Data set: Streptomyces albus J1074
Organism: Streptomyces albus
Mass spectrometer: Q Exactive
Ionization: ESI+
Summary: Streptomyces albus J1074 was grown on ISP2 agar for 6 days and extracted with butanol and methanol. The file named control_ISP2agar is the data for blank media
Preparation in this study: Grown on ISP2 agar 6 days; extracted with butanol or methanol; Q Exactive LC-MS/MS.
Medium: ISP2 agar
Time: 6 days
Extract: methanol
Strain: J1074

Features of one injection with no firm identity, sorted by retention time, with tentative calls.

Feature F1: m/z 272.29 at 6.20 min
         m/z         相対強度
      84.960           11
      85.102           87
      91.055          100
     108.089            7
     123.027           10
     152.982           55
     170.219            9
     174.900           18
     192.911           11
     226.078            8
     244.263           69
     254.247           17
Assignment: No confident match or formula.

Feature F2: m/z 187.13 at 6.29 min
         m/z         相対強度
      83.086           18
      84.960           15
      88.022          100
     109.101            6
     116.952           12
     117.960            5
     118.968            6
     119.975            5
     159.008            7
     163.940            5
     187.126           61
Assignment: Unassigned.

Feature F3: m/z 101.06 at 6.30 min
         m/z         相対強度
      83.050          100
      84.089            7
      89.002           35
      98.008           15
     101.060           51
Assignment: Low-mass fragments fit 83.050 C5H7O+.

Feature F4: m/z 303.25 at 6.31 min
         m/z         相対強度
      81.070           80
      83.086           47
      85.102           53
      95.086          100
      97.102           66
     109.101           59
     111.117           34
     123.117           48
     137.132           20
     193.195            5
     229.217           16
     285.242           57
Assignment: Low-mass fragments fit 97.102 C7H13+, 95.086 C7H11+, 85.102 C6H13+, 83.086 C6H11+, 81.070 C6H9+.

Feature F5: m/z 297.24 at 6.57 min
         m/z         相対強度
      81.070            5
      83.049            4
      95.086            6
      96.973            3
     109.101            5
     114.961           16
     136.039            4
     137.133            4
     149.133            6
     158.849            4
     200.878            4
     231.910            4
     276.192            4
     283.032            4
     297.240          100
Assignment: Low-mass fragments fit 95.086 C7H11+, 81.070 C6H9+.

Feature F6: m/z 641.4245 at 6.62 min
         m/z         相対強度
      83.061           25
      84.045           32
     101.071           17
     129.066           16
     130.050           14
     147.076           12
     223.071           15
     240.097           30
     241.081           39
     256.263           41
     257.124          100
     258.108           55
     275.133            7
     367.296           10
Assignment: Low-mass fragments fit 147.076 C5H11N2O3+, 130.050 C5H8NO3+, 129.066 C5H9N2O2+, 101.071 C4H9N2O+, 84.045 C4H6NO+, 83.061 C4H7N2+. Possible markers: 84.045 (glutamate or glutamine fragment).

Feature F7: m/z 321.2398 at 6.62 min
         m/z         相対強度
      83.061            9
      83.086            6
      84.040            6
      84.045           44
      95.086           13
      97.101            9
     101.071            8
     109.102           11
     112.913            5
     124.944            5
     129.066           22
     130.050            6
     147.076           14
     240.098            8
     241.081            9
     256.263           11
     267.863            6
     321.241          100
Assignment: Low-mass fragments fit 147.076 C5H11N2O3+, 109.102 C8H13+, 101.071 C4H9N2O+, 97.101 C7H13+, 95.086 C7H11+, 84.045 C4H6NO+, 83.086 C6H11+, 83.061 C4H7N2+. Possible markers: 84.045 (glutamate or glutamine fragment).

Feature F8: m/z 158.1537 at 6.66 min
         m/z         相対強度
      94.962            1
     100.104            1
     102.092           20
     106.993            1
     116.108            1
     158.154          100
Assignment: Low-mass fragments fit 116.108 C6H14NO+, 102.092 C5H12NO+.
